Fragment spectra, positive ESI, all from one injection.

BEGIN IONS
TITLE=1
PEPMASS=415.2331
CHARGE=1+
125.096 100 C8H13O+
97.101 93 C7H13+
189.112 76 C9H17O4+
227.128 45 C12H19O4+ loss of C9H16O4
415.233 39 C21H35O8+ (precursor)
83.086 25 C6H11+
107.085 23 C8H11+
55.055 9 C4H7+
79.054 8 C6H7+
73.996 6
124.914 6
171.101 6 C9H15O3+
235.200 6
181.083 5
142.960 5
END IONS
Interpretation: Tentative composition C21H35O8+. This scan alone may not settle the call. Estimated probability 0.89. Observed at 277 s.

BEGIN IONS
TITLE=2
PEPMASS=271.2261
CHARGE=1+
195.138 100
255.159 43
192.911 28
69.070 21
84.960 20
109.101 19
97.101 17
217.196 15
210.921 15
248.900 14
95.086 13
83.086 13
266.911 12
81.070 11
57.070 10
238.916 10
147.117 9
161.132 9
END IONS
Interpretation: The ion is C16H31O3+. This scan alone may not settle the call. Some main peaks are unassigned, so the spectrum may be mixed. Observed at 281 s.

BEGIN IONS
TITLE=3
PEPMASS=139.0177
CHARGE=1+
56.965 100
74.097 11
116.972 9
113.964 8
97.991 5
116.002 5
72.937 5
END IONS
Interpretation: Reads as inorganic or metal-containing ion. Estimated probability 0.80. Observed at 284 s.

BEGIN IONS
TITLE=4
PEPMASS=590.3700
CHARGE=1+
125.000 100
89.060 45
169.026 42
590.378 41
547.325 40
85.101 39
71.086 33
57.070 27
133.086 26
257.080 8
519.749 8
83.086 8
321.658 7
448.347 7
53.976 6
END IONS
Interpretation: Low-mass fragments fit 133.086 C6H13O3+, 89.060 C4H9O2+, 85.101 C6H13+, 83.086 C6H11+, 71.086 C5H11+, 57.070 C4H9+. Possible markers: 133.086 (polyethylene glycol unit), 89.060 (polyethylene glycol unit). Observed at 305 s.

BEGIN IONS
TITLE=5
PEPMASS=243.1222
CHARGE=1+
59.050 100 C3H7O+ loss of C9H12O4
243.122 98 C12H19O5+ (precursor)
81.070 38 C6H9+ loss of C6H10O5
123.117 36 C9H15+ loss of C3H4O5
71.086 30 C5H11+ loss of C7H8O5
109.029 30 C6H5O2+ loss of C6H14O3
103.075 29 C5H11O2+ loss of C7H8O3
131.974 26
185.081 26 C9H13O4+ loss of C3H6O
159.969 25
57.070 13 C4H9+ loss of C8H10O5
177.980 13
141.054 12 C7H9O3+ loss of C5H10O2
130.159 11
95.086 9 C7H11+ loss of C5H8O5
127.038 8 C6H7O3+ loss of C6H12O2
167.071 8
203.121 7
END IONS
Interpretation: Tentative composition C12H19O5+. Estimated probability 0.65. Observed at 314 s.

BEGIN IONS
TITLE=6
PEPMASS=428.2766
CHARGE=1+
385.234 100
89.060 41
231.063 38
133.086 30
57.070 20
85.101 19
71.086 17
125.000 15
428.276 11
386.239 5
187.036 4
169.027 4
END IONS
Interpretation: Tentative formulas, best first: C19H43NO7P+ 0.65. If C19H43NO7P+: assigned ions: 385.234 C17H38O7P+, 231.063 C6H16O7P+, 187.036 C4H12O6P+, 169.027 C4H10O5P+, 133.086 C6H13O3+, 125.000 C2H6O4P+, 89.060 C4H9O2+, 85.101 C6H13+, 71.086 C5H11+, 57.070 C4H9+. Observed at 315 s.

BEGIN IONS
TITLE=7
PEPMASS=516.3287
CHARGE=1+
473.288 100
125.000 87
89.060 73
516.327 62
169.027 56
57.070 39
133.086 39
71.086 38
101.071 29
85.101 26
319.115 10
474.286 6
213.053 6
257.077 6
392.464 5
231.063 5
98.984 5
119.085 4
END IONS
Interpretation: Low-mass fragments fit 101.071 C4H9N2O+, 89.060 C4H9O2+, 85.101 C6H13+, 71.086 C5H11+, 57.070 C4H9+. Possible markers: 89.060 (polyethylene glycol unit). Observed at 327 s.

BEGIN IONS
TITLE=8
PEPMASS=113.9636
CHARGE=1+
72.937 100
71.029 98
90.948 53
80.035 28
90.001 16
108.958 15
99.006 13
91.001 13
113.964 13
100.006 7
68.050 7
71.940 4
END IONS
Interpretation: Probably not a sample metabolite as such: iron adduct ion, FeC2H4NO+. This scan alone may not settle the call. Estimated probability 0.95. Observed at 329 s.

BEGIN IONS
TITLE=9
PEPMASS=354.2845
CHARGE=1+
103.075 100 C5H11O2+
59.050 18 C3H7O+
308.900 18
87.044 5 C4H7O2+
END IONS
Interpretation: C17H40NO6+; most likely C17H36O6 as [M+NH4]+. No structure assigned. Likely class: Organooxygen compounds. Estimated probability 0.73. Observed at 335 s.
Possible structures for C17H36O6 [M+NH4]+ (probability): 21% CCCCOCCOCCOCOCCOCCOCCCC; 7% CCCCCCOCCOCCOCCOCCOCCOC; 72% something else

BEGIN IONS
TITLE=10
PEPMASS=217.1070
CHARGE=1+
59.050 100 C3H7O+ loss of C7H10O4
176.972 59
141.055 37 C7H9O3+ loss of C3H8O2
217.105 37 C10H17O5+ (precursor)
109.029 26 C6H5O2+ loss of C4H12O3
81.034 21 C5H5O+ loss of C5H12O4
194.982 15
97.028 12 C5H5O2+ loss of C5H12O3
113.059 12 C6H9O2+ loss of C4H8O3
153.936 10
185.100 8
128.951 7
111.045 7 C6H7O2+ loss of C4H10O3
213.209 6
71.050 6 C4H7O+ loss of C6H10O4
END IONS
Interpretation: Tentative composition C10H17O5+. Estimated probability 0.64. Observed at 348 s.
Possible structures for C10H16O5 [M+H]+ (probability): 25% COC1OC2(CC2O)C2OC(C)(C)OC12; 6% COC1C(C2CO2)OC2OC(C)(C)OC21; 69% something else

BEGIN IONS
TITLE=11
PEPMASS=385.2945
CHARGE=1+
349.274 100 C22H37O3+ loss of 2 H2O
133.064 13 C9H9O+
331.262 11 C22H35O2+ loss of 3 H2O
152.119 9
149.191 9
348.747 9
232.930 8
138.019 8
95.086 8 C7H11+
225.032 7
86.004 7
131.085 7 C10H11+
131.854 7
71.064 6
131.136 6
END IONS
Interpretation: Tentative composition C22H41O5+. Estimated probability 0.87. Observed at 380 s.

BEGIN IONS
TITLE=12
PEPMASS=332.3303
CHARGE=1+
332.331 100 C23H42N+ (precursor)
91.054 40 C7H7+
240.269 20 C16H34N+ loss of C7H8
149.060 11
58.066 6 C3H8N+
228.878 4
285.765 3
92.857 3
192.059 3
109.014 2
75.923 2
END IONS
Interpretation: Likely Benzyl-dimethyl-tetradecylammonium, CCCCCCCCCCCCCC[N+](C)(C)Cc1ccccc1 or a close isomer (C23H42N, [M]+). Likely class: Benzene and substituted derivatives. This scan alone may not settle the call. Estimated probability 0.86. Observed at 395 s.
Possible structures for C23H42N [M]+ (probability): 86% Benzyl-dimethyl-tetradecylammonium, CCCCCCCCCCCCCC[N+](C)(C)Cc1ccccc1; 14% something else

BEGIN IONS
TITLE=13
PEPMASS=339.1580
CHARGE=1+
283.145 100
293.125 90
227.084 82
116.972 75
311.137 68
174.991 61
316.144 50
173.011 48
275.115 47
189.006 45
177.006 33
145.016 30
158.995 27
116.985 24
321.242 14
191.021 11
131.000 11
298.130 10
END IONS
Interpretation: No confident match or formula. Observed at 397 s.

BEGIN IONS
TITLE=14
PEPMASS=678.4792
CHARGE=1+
89.060 100 C4H9O2+
133.086 53 C6H13O3+
71.086 34 C5H11+
291.232 30 C19H31O2+
87.044 26 C4H7O2+
85.101 15 C6H13+
177.113 13 C8H17O4+
121.065 10 C8H9O+
224.825 7
396.123 7
57.070 7 C4H9+
216.853 7
247.206 7 C17H27O+
200.241 7
234.037 6
110.848 6
63.022 5 C5H3+
END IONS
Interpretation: [M+NH4]+ of C35H64O11; a weak lead is CC(C)CCCCCCc1ccc(OCCOCCOCCOCCOCCOCCOCCOCCOCCOCCO)cc1 or something close to it. Estimated probability 0.52. Observed at 401 s.
Possible structures for C35H64O11 [M+NH4]+ (probability): 29% CCCCCCCCCc1ccc(OCCOCCOCCOCCOCCOCCOCCOCCOCCOCCO)cc1; 14% CCCCCCC(C)(C)c1ccc(OCCOCCOCCOCCOCCOCCOCCOCCOCCOCCO)cc1; 6% CC(C)C(C)CC(C)(C)c1ccc(OCCOCCOCCOCCOCCOCCOCCOCCOCCOCCO)cc1; 3% CC(C)CCCCCCc1ccc(OCCOCCOCCOCCOCCOCCOCCOCCOCCOCCO)cc1; 48% something else

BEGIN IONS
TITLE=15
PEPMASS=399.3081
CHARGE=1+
399.308 100 C23H43O5+ (precursor)
129.055 16 C6H9O3+
101.060 16 C5H9O2+
71.086 15 C5H11+
147.065 8 C6H11O4+
85.101 6 C6H13+
57.070 4 C4H9+
199.073 4
336.202 4
END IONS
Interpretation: Tentative composition C23H43O5+. This scan alone may not settle the call. Estimated probability 0.71. Observed at 422 s.
Possible structures for C23H42O5 [M+H]+ (probability): 13% dioctyl 3-(2-oxoethyl)pentanedioate, CCCCCCCCOC(=O)CC(CC=O)CC(=O)OCCCCCCCC; 87% something else

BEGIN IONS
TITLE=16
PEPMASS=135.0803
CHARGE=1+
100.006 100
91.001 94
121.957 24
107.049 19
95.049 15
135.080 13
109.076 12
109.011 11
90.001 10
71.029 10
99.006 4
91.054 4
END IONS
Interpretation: The ion is C9H11O+. This scan alone may not settle the call. Some main peaks are unassigned, so the spectrum may be mixed. Observed at 435 s.

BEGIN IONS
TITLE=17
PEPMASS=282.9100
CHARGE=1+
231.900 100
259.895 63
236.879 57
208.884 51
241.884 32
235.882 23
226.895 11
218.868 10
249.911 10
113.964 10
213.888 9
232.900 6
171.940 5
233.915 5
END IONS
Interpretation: Reads as inorganic or metal-containing ion. Estimated probability 0.80. Observed at 440 s.

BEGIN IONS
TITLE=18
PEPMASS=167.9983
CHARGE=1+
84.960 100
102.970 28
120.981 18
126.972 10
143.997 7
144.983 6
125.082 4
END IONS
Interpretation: Reads as inorganic or metal-containing ion. Estimated probability 0.80. Observed at 463 s.

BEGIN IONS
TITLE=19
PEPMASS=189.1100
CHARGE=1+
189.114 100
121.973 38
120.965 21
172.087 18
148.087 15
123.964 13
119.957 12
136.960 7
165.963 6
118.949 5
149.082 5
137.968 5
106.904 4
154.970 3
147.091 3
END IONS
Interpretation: No confident match or formula. Observed at 556 s.

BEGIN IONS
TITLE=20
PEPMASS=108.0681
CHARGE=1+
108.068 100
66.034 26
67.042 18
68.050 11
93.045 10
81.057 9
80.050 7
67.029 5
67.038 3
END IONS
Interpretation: Neutral losses: HCN to 81.057. Low-mass fragments fit 93.045 C5H5N2+, 80.050 C5H6N+, 68.050 C4H6N+, 67.029 C3H3N2+, 66.034 C4H4N+. Observed at 612 s.

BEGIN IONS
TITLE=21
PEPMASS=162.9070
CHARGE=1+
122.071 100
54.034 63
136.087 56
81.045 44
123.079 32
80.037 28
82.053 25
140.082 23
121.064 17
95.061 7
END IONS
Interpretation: No confident match or formula. Observed at 640 s.

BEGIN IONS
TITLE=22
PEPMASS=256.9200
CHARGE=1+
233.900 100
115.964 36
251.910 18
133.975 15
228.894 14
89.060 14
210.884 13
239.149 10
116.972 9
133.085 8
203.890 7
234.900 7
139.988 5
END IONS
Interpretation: Reads as inorganic or metal-containing ion. Estimated probability 0.80. Observed at 712 s.

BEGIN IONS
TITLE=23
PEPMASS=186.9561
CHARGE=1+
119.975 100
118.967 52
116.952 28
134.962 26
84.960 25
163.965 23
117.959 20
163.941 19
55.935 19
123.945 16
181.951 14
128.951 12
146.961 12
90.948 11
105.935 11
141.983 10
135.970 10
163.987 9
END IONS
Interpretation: Reads as inorganic or metal-containing ion. Estimated probability 0.80. Observed at 720 s.

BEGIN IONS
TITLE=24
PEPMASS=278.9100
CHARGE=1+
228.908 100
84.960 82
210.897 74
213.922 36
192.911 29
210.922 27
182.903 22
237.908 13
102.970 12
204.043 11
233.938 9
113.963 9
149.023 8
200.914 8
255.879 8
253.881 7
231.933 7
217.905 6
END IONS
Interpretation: Reads as inorganic or metal-containing ion. Estimated probability 0.80. Observed at 721 s.

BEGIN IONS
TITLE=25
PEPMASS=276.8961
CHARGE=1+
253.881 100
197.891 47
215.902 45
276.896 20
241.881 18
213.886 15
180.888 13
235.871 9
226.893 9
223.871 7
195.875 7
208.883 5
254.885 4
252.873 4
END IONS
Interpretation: Reads as inorganic or metal-containing ion. Estimated probability 0.80. Observed at 748 s.

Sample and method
Source: Homo sapiens
Mass spectrometer: Q Exactive
Extract: 80% methanol
Material: saliva
Time: waking
Study: SEED - Saliva Dataset
Repository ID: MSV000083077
